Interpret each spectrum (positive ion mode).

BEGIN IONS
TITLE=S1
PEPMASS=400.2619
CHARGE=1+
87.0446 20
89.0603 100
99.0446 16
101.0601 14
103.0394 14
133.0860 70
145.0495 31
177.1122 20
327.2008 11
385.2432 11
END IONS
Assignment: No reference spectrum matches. Formula: undetermined. By mass alone: 103.0394 C4H7O3+, 101.0601 C5H9O2+, 99.0446 C5H7O2+, 89.0603 C4H9O2+, 87.0446 C4H7O2+. RT 134 s.

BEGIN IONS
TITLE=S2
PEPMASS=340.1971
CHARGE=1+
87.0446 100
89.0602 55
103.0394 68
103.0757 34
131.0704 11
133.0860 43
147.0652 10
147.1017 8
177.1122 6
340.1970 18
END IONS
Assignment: Likely formula C14H26O8 ([M+NH4]+, ion C14H30NO8+). RT 134 s.
Candidates for C14H26O8 [M+NH4]+, with the chance of each: 1,4,7,10,13,16,19-heptaoxacyclohenicosan-2-one, O=C1COCCOCCOCCOCCOCCOCCO1 0.35; none of these 0.65
Peaks: m/z 87.0446 C4H7O2+; m/z 89.0602 C4H9O2+; m/z 103.0394 C4H7O3+; m/z 103.0757 C5H11O2+; m/z 131.0704 C6H11O3+; m/z 147.0652 C6H11O4+; m/z 147.1017 C7H15O3+; m/z 177.1122 C8H17O4+; m/z 340.1970 C14H30NO8+ (precursor)

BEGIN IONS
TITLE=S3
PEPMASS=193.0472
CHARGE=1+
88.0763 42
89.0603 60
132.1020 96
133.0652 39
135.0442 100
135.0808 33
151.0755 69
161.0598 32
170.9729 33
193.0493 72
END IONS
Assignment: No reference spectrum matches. Formula: undetermined. By mass alone: 89.0603 C4H9O2+. RT 68 s.

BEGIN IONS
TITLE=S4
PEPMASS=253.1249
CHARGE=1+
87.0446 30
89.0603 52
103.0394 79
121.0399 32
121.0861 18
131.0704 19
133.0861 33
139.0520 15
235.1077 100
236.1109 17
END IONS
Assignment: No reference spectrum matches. Formula: undetermined. By mass alone: 89.0603 C4H9O2+, 87.0446 C4H7O2+. RT 42 s.

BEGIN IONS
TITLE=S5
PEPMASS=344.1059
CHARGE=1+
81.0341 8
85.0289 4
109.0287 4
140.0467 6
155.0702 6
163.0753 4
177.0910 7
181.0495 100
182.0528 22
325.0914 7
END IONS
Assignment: Tentatively COc1cc(C(=O)OCC2OC(O)C(O)C(O)C2O)cc(OC)c1O or a related isomer (C15H20O10, [M+H-H2O]+). The selected precursor is its M+1 isotope peak. RT 153 s.

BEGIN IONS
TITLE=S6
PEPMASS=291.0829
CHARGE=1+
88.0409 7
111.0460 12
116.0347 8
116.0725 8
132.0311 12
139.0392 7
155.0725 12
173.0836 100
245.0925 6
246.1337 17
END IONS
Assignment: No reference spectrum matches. Formula: undetermined. By mass alone: 139.0392 C7H7O3+, 116.0347 C4H6NO3+. RT 35 s.

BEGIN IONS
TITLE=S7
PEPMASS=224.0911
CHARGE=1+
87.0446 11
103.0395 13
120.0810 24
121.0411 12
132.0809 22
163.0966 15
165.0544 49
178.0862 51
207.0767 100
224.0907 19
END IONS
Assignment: Likely formula C11H13NO4 ([M+H]+, ion C11H14NO4+). RT 39 s.
Candidates for C11H13NO4 [M+H]+, with the chance of each: 2-(carboxymethylamino)-3-phenylpropanoic acid, O=C(O)CNC(Cc1ccccc1)C(=O)O 0.10; none of these 0.90
Peaks: m/z 87.0446 C4H7O2+; m/z 103.0395 C4H7O3+; m/z 120.0810 C8H10N+; m/z 132.0809 C9H10N+ loss of C2H4O4; m/z 165.0544 C9H9O3+ loss of C2H5NO; m/z 178.0862 C10H12NO2+ loss of CH2O2; m/z 224.0907 C11H14NO4+ (precursor)

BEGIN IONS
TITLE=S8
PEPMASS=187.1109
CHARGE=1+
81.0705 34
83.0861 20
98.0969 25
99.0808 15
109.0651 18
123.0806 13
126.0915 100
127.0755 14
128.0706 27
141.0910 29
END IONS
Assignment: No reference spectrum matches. Formula: undetermined. Neutral losses: C6H6 to 109.0651. By mass alone: 109.0651 C7H9O+, 99.0808 C6H11O+, 83.0861 C6H11+, 81.0705 C6H9+. RT 54 s.

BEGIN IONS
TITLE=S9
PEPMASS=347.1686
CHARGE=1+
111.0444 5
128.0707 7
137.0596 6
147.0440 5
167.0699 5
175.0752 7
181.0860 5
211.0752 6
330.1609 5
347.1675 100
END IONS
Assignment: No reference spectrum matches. Formula: undetermined. By mass alone: 111.0444 C6H7O2+. RT 135 s.

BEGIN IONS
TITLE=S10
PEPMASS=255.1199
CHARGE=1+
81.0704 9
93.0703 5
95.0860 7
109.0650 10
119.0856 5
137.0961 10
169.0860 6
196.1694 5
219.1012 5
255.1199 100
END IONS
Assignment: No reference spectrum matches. Formula: undetermined. By mass alone: 119.0856 C9H11+, 95.0860 C7H11+, 93.0703 C7H9+, 81.0704 C6H9+. RT 169 s.

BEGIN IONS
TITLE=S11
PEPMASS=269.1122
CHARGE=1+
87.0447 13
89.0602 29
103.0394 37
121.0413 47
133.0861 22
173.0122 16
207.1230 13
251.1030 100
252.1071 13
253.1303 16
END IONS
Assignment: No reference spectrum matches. Formula: undetermined. Neutral losses: H2O to 251.1030. By mass alone: 103.0394 C4H7O3+, 89.0602 C4H9O2+, 87.0447 C4H7O2+. RT 35 s.

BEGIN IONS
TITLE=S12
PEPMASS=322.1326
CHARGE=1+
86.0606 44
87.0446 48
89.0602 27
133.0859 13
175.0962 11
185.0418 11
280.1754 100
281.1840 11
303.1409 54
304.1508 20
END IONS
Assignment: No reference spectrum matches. Formula: undetermined. By mass alone: 89.0602 C4H9O2+, 87.0446 C4H7O2+, 86.0606 C4H8NO+. RT 90 s.

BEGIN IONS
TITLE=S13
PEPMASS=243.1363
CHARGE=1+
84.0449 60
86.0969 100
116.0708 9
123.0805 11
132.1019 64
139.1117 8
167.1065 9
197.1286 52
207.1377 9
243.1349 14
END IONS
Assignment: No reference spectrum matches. Formula: undetermined. By mass alone: 86.0969 C5H12N+, 84.0449 C4H6NO+. RT 119 s.

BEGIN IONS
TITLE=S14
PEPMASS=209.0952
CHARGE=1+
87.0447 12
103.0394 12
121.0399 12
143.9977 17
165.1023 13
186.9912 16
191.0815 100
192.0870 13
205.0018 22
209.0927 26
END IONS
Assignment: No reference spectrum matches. Formula: undetermined. By mass alone: 103.0394 C4H7O3+, 87.0447 C4H7O2+. RT 31 s.

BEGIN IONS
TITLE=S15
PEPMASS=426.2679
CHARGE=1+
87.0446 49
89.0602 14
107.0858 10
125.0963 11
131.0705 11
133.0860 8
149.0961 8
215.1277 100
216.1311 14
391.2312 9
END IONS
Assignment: Best ion formula, uncertain: C19H40NO9+. This spectrum alone may not be enough to confirm it. RT 197 s.
Peaks: m/z 87.0446 C4H7O2+; m/z 89.0602 C4H9O2+; m/z 107.0858 C8H11+; m/z 125.0963 C8H13O+; m/z 131.0705 C6H11O3+; m/z 149.0961 C10H13O+; m/z 215.1277 C11H19O4+

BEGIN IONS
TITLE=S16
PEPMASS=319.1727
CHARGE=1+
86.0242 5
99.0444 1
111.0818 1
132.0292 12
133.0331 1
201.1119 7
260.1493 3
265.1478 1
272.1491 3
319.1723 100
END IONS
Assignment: Best ion formula, uncertain: C13H28NaO7+. Another ion of the same compound would help confirm this. RT 117 s.

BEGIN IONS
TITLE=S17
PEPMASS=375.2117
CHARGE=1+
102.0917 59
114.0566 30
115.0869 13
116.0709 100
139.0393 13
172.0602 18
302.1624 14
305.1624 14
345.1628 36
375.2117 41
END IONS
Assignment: Likely formula C17H30N2O7 ([M+H]+, ion C17H31N2O7+). RT 99 s.
Candidates for C17H30N2O7 [M+H]+, with the chance of each: trospectomycin, CCCCC1CC(=O)C2(O)OC3C(NC)C(O)C(NC)C(O)C3OC2O1 0.23; none of these 0.77
Peaks: m/z 102.0917 C5H12NO+; m/z 115.0869 C5H11N2O+; m/z 116.0709 C5H10NO2+; m/z 139.0393 C7H7O3+; m/z 172.0602 C7H10NO4+; m/z 302.1624 C17H22N2O3+•; m/z 305.1624 C17H23NO4+•; m/z 375.2117 C17H31N2O7+ (precursor)

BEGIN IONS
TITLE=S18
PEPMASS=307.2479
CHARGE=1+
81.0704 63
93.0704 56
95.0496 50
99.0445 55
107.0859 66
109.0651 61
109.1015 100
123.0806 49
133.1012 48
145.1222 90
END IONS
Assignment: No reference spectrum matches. Formula candidates: C16H35O5+ (96% of fragment height). If right, neutral C16H34O5, [M+H]+. Assuming C16H35O5+: main product ions: 145.1222 C8H17O2+, 123.0806 C8H11O+, 109.1015 C8H13+, 109.0651 C7H9O+, 107.0859 C8H11+, 99.0445 C5H7O2+, 95.0496 C6H7O+, 93.0704 C7H9+, 81.0704 C6H9+. RT 189 s.

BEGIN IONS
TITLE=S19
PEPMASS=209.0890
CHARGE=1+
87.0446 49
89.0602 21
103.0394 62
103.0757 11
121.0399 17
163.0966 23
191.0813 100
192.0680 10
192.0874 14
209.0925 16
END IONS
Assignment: Best ion formula, uncertain: C8H14N2NaO3+. This spectrum alone may not be enough to confirm it. RT 37 s.
Candidates for C8H14N2O3 [M+Na]+, with the chance of each: 1-(3-amino-3-oxopropyl)pyrrolidine-2-carboxylic acid, NC(=O)CCN1CCCC1C(=O)O 0.24; 4-[(4-amino-4-oxobutan-2-yl)amino]but-2-enoic acid, CC(CC(N)=O)NCC=CC(=O)O 0.03; none of these 0.73
Peaks: m/z 87.0446 C4H7O2+; m/z 89.0602 C4H9O2+; m/z 103.0394 C4H7O3+; m/z 103.0757 C5H11O2+; m/z 121.0399 C6H5N2O+ loss of C2H9NaO2; m/z 209.0925 C8H14N2NaO3+ (precursor)

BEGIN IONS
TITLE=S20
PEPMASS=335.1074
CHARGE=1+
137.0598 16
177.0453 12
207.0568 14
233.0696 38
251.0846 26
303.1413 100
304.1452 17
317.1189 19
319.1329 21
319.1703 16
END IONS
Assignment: Reads as metal adduct ion. RT 99 s.

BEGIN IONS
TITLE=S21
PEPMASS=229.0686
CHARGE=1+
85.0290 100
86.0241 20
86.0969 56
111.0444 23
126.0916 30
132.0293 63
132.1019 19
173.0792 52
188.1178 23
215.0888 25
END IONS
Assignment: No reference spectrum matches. Formula: undetermined. By mass alone: 86.0241 C3H4NO2+, 85.0290 C4H5O2+. RT 37 s.

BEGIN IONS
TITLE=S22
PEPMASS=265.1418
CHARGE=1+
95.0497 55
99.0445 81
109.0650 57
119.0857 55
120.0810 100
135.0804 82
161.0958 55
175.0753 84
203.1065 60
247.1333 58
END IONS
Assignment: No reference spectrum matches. Formula: undetermined. By mass alone: 120.0810 C8H10N+, 119.0857 C9H11+, 109.0650 C7H9O+, 99.0445 C5H7O2+, 95.0497 C6H7O+. RT 89 s.

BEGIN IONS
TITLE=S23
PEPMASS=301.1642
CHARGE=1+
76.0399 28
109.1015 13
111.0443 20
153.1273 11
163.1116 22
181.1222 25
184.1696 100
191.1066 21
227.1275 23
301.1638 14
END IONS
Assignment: Best ion formula, uncertain: C15H25O6+. Another ion of the same compound would help confirm this. RT 173 s.
Peaks: m/z 109.1015 C8H13+; m/z 111.0443 C6H7O2+; m/z 153.1273 C10H17O+; m/z 163.1116 C11H15O+; m/z 181.1222 C11H17O2+; m/z 191.1066 C12H15O2+; m/z 227.1275 C12H19O4+ loss of C3H6O2; m/z 301.1638 C15H25O6+ (precursor)

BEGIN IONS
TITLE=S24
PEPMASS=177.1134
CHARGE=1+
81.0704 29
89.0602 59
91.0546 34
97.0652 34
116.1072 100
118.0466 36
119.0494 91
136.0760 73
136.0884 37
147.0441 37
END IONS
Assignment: Composition C8H17O4+; not identified further. Some main peaks are unassigned, so the spectrum may be mixed. RT 61 s.

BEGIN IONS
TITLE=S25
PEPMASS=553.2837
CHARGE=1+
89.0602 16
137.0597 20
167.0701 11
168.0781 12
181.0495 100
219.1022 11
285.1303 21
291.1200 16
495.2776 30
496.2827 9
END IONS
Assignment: Likely formula C23H46O13 ([M+Na]+, ion C23H46NaO13+). Another ion of the same compound would help confirm this. RT 159 s.
Peaks: m/z 89.0602 C4H9O2+; m/z 137.0597 C8H9O2+; m/z 167.0701 C9H11O3+; m/z 168.0781 C9H12O3+•; m/z 181.0495 C9H9O4+; m/z 219.1022 C13H15O3+; m/z 285.1303 C12H22NaO6+; m/z 495.2776 C21H44NaO11+ loss of C2H2O2

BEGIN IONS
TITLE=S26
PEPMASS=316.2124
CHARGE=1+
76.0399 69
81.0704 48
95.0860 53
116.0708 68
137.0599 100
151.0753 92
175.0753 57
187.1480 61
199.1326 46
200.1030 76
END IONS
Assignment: Likely formula C16H29NO5 ([M+H]+, ion C16H30NO5+). RT 137 s.
Peaks: m/z 76.0399 C2H6NO2+; m/z 81.0704 C6H9+; m/z 95.0860 C7H11+; m/z 116.0708 C5H10NO2+; m/z 137.0599 C8H9O2+; m/z 151.0753 C9H11O2+; m/z 187.1480 C14H19+; m/z 199.1326 C11H19O3+

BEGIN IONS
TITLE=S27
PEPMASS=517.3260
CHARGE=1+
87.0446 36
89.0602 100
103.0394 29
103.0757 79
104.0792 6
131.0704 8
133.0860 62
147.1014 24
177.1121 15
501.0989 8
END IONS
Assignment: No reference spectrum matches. Formula candidates: C29H45N2O6+ (85% of fragment height). By mass alone: 103.0757 C5H11O2+, 103.0394 C4H7O3+, 89.0602 C4H9O2+, 87.0446 C4H7O2+. RT 156 s.

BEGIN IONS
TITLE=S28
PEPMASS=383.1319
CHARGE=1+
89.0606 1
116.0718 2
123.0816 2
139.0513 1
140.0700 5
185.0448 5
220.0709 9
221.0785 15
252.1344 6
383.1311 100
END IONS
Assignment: Likely formula C16H24O9 ([M+Na]+, ion C16H24NaO9+). RT 91 s.
Peaks: m/z 89.0606 C4H9O2+; m/z 123.0816 C8H11O+; m/z 185.0448 C8H9O5+; m/z 220.0709 C10H13NaO4+•; m/z 221.0785 C10H14NaO4+; m/z 383.1311 C16H24NaO9+ (precursor)

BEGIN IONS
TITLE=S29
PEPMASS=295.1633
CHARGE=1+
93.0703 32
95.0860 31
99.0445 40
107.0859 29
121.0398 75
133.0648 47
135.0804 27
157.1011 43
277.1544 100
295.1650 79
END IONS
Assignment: Likely formula C15H22N2O4 ([M+H]+, ion C15H23N2O4+). RT 171 s.
Peaks: m/z 93.0703 C7H9+; m/z 95.0860 C7H11+; m/z 99.0445 C5H7O2+; m/z 107.0859 C8H11+; m/z 121.0398 C6H5N2O+; m/z 133.0648 C9H9O+; m/z 135.0804 C9H11O+; m/z 157.1011 C12H13+; m/z 277.1544 C15H21N2O3+ loss of H2O; m/z 295.1650 C15H23N2O4+ (precursor)

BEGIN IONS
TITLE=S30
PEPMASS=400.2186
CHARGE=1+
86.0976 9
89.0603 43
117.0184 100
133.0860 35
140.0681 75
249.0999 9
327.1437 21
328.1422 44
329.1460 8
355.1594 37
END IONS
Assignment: Likely formula C16H30O10 ([M+NH4]+, ion C16H34NO10+). RT 83 s.
Candidates for C16H30O10 [M+NH4]+, with the chance of each: CCOCCOCCOCCOC(=O)C(=O)OCCOCCOCCO (in silico) 0.09; CCOC(=O)C(=O)OCCOCCOCCOCCOCCOCCO (in silico) 0.04; CCOCCOCCOCCOCCOCCOCCOC(=O)C(=O)O (in silico) 0.04; none of these 0.83
Peaks: m/z 89.0603 C4H9O2+; m/z 117.0184 C4H5O4+; m/z 355.1594 C14H27O10+ loss of C2H7N

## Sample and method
Organism: Homo sapiens
Acquired on: Q Exactive
Study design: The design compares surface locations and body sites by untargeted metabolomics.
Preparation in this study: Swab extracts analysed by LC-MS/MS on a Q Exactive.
Area: right
Material: skin swab
Study: MS Human habitat Group 3
Tags: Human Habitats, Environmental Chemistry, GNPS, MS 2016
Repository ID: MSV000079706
